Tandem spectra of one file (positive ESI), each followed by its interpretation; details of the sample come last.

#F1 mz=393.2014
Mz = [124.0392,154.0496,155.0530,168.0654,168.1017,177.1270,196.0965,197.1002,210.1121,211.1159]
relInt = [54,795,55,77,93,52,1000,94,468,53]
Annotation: By mass alone: 168.0654 C8H10NO3+, 124.0392 C6H6NO2+. No formula scored well. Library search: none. Retention time: 6.2 min.

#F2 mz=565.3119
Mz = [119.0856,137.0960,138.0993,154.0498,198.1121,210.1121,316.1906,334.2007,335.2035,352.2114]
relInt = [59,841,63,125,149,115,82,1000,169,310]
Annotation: By mass alone: 154.0498 C7H8NO3+, 137.0960 C9H13O+, 119.0856 C9H11+. No formula scored well. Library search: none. Retention time: 5.8 min.

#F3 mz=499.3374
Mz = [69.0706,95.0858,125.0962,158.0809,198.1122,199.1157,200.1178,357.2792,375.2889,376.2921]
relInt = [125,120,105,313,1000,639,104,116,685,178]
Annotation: By mass alone: 125.0962 C8H13O+, 95.0858 C7H11+. No formula scored well. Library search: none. Retention time: 5.8 min.

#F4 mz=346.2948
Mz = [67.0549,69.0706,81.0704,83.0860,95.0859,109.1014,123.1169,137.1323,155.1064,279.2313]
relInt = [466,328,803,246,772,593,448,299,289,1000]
label = ["C5H7+","C5H9+","C6H9+","C6H11+","C7H11+","C8H13+","C9H15+","C10H17+","C9H15O2+ loss of C10H25NO2",""]
Annotation: C19H40NO4+; most likely C19H36O4 as [M+NH4]+. No structure assigned. Estimated probability 0.91. Retention time: 6.1 min.

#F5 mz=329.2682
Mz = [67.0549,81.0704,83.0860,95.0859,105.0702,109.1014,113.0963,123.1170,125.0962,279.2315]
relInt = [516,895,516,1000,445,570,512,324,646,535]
label = ["C5H7+","C6H9+","C6H11+","C7H11+","C8H9+","C8H13+","C7H13O+","C9H15+","C8H13O+","C18H31O2+ loss of CH6O2"]
Annotation: C19H37O4+; most likely C19H36O4 as [M+H]+. No structure assigned. Estimated probability 0.82. Retention time: 6.0 min.

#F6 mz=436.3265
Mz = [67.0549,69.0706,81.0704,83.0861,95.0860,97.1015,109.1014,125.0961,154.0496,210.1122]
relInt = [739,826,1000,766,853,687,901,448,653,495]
label = ["C5H7+","C5H9+","C6H9+","C6H11+","C7H11+","C7H13+","C8H13+","C8H13O+","C7H8NO3+","C11H16NO3+"]
Annotation: Tentative composition C22H46NO7+. This ion alone may not settle the call. Estimated probability 0.68. Retention time: 6.0 min.

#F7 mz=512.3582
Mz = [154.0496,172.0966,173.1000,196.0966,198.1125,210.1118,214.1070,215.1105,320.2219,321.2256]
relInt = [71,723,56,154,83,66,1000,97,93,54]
label = ["C7H8NO3+","C8H14NO3+","","C10H14NO3+","C10H16NO3+","","C10H16NO4+","","C19H30NO3+ loss of C9H20O4",""]
Annotation: Tentative composition C28H50NO7+. Estimated probability 0.83. Retention time: 6.0 min.

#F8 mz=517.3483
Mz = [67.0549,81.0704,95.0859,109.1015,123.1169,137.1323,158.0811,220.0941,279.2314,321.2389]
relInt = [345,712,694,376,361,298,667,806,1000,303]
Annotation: By mass alone: 158.0811 C7H12NO3+, 137.1323 C10H17+, 123.1169 C9H15+, 109.1015 C8H13+, 95.0859 C7H11+, 81.0704 C6H9+. No formula scored well. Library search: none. Retention time: 5.7 min.

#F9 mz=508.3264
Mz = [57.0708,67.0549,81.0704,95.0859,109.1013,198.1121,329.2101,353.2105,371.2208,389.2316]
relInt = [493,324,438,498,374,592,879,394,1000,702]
label = ["C4H9+","C5H7+","C6H9+","C7H11+","C8H13+","C10H16NO3+","","","",""]
Annotation: Tentative composition C28H46NO7+. Estimated probability 0.82. Retention time: 6.3 min.

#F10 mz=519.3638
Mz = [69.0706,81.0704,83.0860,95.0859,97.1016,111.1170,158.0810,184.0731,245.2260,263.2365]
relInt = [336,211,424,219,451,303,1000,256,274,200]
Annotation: By mass alone: 111.1170 C8H15+, 97.1016 C7H13+, 95.0859 C7H11+, 83.0860 C6H11+, 81.0704 C6H9+. No formula scored well. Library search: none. Retention time: 6.0 min.

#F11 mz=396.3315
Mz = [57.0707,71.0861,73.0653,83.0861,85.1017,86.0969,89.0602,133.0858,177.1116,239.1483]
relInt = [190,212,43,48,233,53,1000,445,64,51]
label = ["C4H9+","C5H11+","C4H9O+","C6H11+","C6H13+","","C4H9O2+","C6H13O3+","C8H17O4+",""]
Annotation: [M+NH4]+ of C20H42O6; a weak lead is 2-[2-[2-[2-(2-decoxyethoxy)ethoxy]ethoxy]ethoxy]ethanol, CCCCCCCCCCOCCOCCOCCOCCOCCO or something close to it. Likely class: Organooxygen compounds. Estimated probability 0.51. Retention time: 6.3 min.
Ranked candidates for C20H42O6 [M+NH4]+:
  2-[2-[2-[2-(2-decoxyethoxy)ethoxy]ethoxy]ethoxy]ethanol, CCCCCCCCCCOCCOCCOCCOCCOCCO (51%)
  CCCCC(C)CCCCOCCOCCOCCOCCOCCO (6%)
  CCCCCCC(C)CCOCCOCCOCCOCCOCCO (5%)
  CC(C)CCCCCCCOCCOCCOCCOCCOCCO (4%)
  CCCCCC(C)CCCOCCOCCOCCOCCOCCO (4%)
  something else (30%)

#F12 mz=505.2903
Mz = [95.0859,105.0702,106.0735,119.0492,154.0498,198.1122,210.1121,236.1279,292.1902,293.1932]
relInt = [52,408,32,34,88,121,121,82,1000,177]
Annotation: Tentative composition C29H46O3PS+. The call may need more than this one scan. Much of the strong signal is not assigned to this ion. Retention time: 6.5 min.

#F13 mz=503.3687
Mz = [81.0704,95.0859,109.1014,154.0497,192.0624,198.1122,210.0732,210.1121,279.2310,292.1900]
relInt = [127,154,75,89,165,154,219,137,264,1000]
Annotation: By mass alone: 109.1014 C8H13+, 95.0859 C7H11+, 81.0704 C6H9+. No formula scored well. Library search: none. Retention time: 6.4 min.

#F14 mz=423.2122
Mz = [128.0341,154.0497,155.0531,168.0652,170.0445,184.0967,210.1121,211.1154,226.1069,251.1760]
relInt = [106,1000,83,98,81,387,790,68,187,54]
label = ["C5H6NO3+","C7H8NO3+","","C8H10NO3+","C7H8NO4+","C9H14NO3+","C11H16NO3+","","C11H16NO4+ loss of C10H15NO3","C14H23N2O2+ loss of C7H8O5"]
Annotation: Tentative composition C21H31N2O7+. Estimated probability 0.51. Retention time: 5.7 min.

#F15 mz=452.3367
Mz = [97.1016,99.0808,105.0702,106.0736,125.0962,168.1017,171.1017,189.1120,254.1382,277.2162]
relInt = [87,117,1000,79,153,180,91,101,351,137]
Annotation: By mass alone: 171.1017 C9H15O3+, 125.0962 C8H13O+, 105.0702 C8H9+, 99.0808 C6H11O+, 97.1016 C7H13+. No formula scored well. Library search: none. Retention time: 5.9 min.

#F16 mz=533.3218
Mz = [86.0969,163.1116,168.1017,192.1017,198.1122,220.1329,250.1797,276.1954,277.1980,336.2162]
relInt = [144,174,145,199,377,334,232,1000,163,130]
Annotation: By mass alone: 86.0969 C5H12N+. No formula scored well. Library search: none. Retention time: 6.5 min.

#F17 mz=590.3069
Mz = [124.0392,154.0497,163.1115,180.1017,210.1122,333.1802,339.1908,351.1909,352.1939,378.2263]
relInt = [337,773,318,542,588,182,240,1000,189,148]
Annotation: By mass alone: 154.0497 C7H8NO3+, 124.0392 C6H6NO2+. No formula scored well. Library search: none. Retention time: 5.9 min.

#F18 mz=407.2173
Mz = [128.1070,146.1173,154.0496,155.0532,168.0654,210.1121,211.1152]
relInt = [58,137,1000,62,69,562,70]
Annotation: By mass alone: 168.0654 C8H10NO3+, 128.1070 C7H14NO+. No formula scored well. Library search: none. Retention time: 6.4 min.

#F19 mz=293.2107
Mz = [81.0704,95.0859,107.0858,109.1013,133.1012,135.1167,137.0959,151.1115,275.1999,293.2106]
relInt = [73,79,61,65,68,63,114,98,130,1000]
label = ["C6H9+","C7H11+ loss of C11H18O3","C8H11+ loss of C10H18O3","C8H13+ loss of C10H16O3","C10H13+ loss of C8H16O3","C10H15+ loss of C8H14O3","C9H13O+ loss of C9H16O2","C10H15O+ loss of C8H14O2","","C18H29O3+ (precursor)"]
Annotation: Ion formula C18H29O3+; adduct and structure open. Estimated probability 1.00. Retention time: 5.8 min.

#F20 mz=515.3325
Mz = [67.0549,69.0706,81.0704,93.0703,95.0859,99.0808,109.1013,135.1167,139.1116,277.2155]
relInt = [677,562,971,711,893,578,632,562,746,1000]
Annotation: By mass alone: 139.1116 C9H15O+, 135.1167 C10H15+, 109.1013 C8H13+, 99.0808 C6H11O+, 95.0859 C7H11+, 93.0703 C7H9+, 81.0704 C6H9+. No formula scored well. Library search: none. Retention time: 6.0 min.

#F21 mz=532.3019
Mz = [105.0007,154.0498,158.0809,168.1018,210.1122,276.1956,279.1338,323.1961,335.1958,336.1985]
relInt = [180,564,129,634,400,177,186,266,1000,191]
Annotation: By mass alone: 154.0498 C7H8NO3+. No formula scored well. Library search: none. Retention time: 6.7 min.

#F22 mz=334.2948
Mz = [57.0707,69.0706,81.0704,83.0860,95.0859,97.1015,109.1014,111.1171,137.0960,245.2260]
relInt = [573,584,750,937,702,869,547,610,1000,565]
label = ["C4H9+","C5H9+","C6H9+","C6H11+","C7H11+","C7H13+","C8H13+","C8H15+","C9H13O+ loss of C9H27NO3","C18H29+ loss of H11NO4"]
Annotation: Likely 9,10-Dihydroxystearic acid, CCCCCCCCC(O)C(O)CCCCCCCC(=O)O or a close isomer (C18H36O4, [M+NH4]+). Likely class: Fatty Acyls. A better scan would help confirm this. Estimated probability 0.84. Retention time: 5.7 min.
Ranked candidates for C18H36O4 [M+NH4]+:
  9,10-Dihydroxystearic acid, CCCCCCCCC(O)C(O)CCCCCCCC(=O)O (44%)
  9,18-dihydroxyoctadecanoic acid, O=C(O)CCCCCCCC(O)CCCCCCCCCO (5%)
  10,11-dihydroxy stearic acid, CCCCCCCC(O)C(O)CCCCCCCCC(=O)O (4%)
  10,18-dihydroxyoctadecanoic acid, O=C(O)CCCCCCCCC(O)CCCCCCCCO (3%)
  8,10-dihydroxyoctadecanoic acid, CCCCCCCCC(O)CC(O)CCCCCCC(=O)O (3%)
  something else (41%)

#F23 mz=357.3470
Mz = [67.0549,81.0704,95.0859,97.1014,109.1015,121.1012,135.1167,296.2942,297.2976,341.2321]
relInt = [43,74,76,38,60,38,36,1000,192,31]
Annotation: C21H45N2O2+; most likely C21H44N2O2 as [M+H]+. No structure assigned. Retention time: 6.3 min.

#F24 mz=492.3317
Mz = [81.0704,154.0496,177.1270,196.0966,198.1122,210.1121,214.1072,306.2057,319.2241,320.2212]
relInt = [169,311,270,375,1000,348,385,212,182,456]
label = ["C6H9+","C7H8NO3+","C12H17O+","C10H14NO3+","C10H16NO3+","C11H16NO3+","C10H16NO4+","","",""]
Annotation: Tentative composition C28H46NO6+. The call may need more than this one scan. Estimated probability 0.59. Retention time: 5.7 min.

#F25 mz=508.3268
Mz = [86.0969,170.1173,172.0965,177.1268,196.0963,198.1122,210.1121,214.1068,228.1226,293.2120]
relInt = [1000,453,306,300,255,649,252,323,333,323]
label = ["C5H12N+","C9H16NO2+","C8H14NO3+","C12H17O+","C10H14NO3+","C10H16NO3+","C11H16NO3+","","C11H18NO4+","C18H29O3+"]
Annotation: Tentative composition C28H46NO7+. Estimated probability 0.63. Retention time: 5.8 min.

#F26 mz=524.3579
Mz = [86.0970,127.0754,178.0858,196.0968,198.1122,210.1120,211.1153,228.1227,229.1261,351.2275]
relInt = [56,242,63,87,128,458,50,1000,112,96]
label = ["C5H12N+","C7H11O2+","C10H12NO2+","C10H14NO3+","C10H16NO3+","C11H16NO3+","","C11H18NO4+","",""]
Annotation: Tentative composition C29H50NO7+. Estimated probability 0.59. Retention time: 5.8 min.

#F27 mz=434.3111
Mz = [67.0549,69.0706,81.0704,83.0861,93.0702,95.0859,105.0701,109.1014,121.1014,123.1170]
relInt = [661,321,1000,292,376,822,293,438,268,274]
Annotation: By mass alone: 123.1170 C9H15+, 121.1014 C9H13+, 109.1014 C8H13+, 105.0701 C8H9+, 95.0859 C7H11+, 93.0702 C7H9+, 83.0861 C6H11+, 81.0704 C6H9+. No formula scored well. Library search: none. Retention time: 5.7 min.

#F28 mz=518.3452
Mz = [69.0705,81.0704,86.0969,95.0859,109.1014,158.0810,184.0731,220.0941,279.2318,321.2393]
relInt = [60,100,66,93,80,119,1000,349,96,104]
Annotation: By mass alone: 158.0810 C7H12NO3+, 109.1014 C8H13+, 95.0859 C7H11+, 86.0969 C5H12N+, 81.0704 C6H9+. No formula scored well. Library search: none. Retention time: 5.9 min.

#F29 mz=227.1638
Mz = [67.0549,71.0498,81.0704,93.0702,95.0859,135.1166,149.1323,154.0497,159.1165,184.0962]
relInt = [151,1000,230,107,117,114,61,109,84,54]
label = ["C5H7+ loss of C8H16O3","C4H7O+ loss of C9H16O2","C6H9+ loss of C7H14O3","C7H9+ loss of C6H14O3","C7H11+ loss of C6H12O3","C10H15+ loss of C3H8O3","C11H17+ loss of C2H6O3","","C12H15+ loss of CH8O3",""]
Annotation: A weak lead: FA 12:2;O methyl ester, C13H22O3, [M+H]+. Estimated probability 0.58. Retention time: 6.3 min.

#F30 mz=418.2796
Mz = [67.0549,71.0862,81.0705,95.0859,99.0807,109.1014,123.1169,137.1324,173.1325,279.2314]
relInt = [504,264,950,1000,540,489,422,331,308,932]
label = ["C5H7+","C5H11+","C6H9+","C7H11+","C6H11O+","C8H13+","C9H15+","C10H17+","C13H17+",""]
Annotation: C21H40NO7+; most likely C21H36O7 as [M+NH4]+. No structure assigned. Estimated probability 0.79. Retention time: 5.8 min.

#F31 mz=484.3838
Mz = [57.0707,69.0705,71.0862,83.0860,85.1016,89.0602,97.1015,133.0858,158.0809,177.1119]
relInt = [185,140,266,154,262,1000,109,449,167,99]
label = ["C4H9+","C5H9+","C5H11+","C6H11+","C6H13+","C4H9O2+","C7H13+","C6H13O3+","C7H12NO3+","C8H17O4+"]
Annotation: [M+NH4]+ of C24H50O8; a weak lead is CCCCCCCCCCOCCOCCOCCOCCOCCOCCOCCO or something close to it. Likely class: Organooxygen compounds. A better scan would help confirm this. Estimated probability 0.62. Retention time: 6.3 min.
Ranked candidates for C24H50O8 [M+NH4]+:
  CCCCCCCCCCOCCOCCOCCOCCOCCOCCOCCO (62%)
  something else (38%)

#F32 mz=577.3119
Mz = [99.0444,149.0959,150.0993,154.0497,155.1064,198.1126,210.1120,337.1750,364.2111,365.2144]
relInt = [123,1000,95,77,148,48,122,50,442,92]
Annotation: By mass alone: 154.0497 C7H8NO3+, 149.0959 C10H13O+, 99.0444 C5H7O2+. No formula scored well. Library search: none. Retention time: 5.7 min.

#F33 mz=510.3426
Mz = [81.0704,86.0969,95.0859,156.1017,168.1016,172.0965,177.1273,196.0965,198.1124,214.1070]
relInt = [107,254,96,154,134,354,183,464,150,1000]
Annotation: By mass alone: 95.0859 C7H11+, 86.0969 C5H12N+, 81.0704 C6H9+. No formula scored well. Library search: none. Retention time: 5.7 min.

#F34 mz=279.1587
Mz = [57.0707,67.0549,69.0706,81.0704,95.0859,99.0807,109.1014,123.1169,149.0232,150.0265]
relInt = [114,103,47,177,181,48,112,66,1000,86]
label = ["C4H9+","C5H7+","C5H9+","C6H9+ loss of C10H14O4","C7H11+ loss of C9H12O4","C6H11O+ loss of C10H12O3","C8H13+ loss of C8H10O4","C9H15+ loss of C7H8O4","C8H5O3+ loss of C8H18O",""]
Annotation: [M+H]+ of C16H22O4; a weak lead is Dibutyl phthalate, CCCCOC(=O)c1ccccc1C(=O)OCCCC or something close to it. Likely class: Benzene and substituted derivatives. Estimated probability 0.66. Retention time: 6.5 min.
Ranked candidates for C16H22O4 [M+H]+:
  Dibutyl phthalate, CCCCOC(=O)c1ccccc1C(=O)OCCCC (66%)
  Diisobutyl phthalate, CC(C)COC(=O)c1ccccc1C(=O)OCC(C)C (6%)
  something else (28%)

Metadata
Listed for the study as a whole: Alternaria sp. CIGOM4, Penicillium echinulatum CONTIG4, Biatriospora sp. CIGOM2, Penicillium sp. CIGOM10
MS platform: Q Exactive Plus
Study design: Fungal strains from deep-sea sediments of the Gulf of Mexico were grown on rice medium under different temperature and light conditions (OSMAC) to explore chemical diversity and antimicrobial potential. Extracts were profiled by LC-MS/MS and molecular networking.
Run details: extract: methanol-chloroform 1:1, defatted with hexane; material: fungal solid rice culture extract
Dataset: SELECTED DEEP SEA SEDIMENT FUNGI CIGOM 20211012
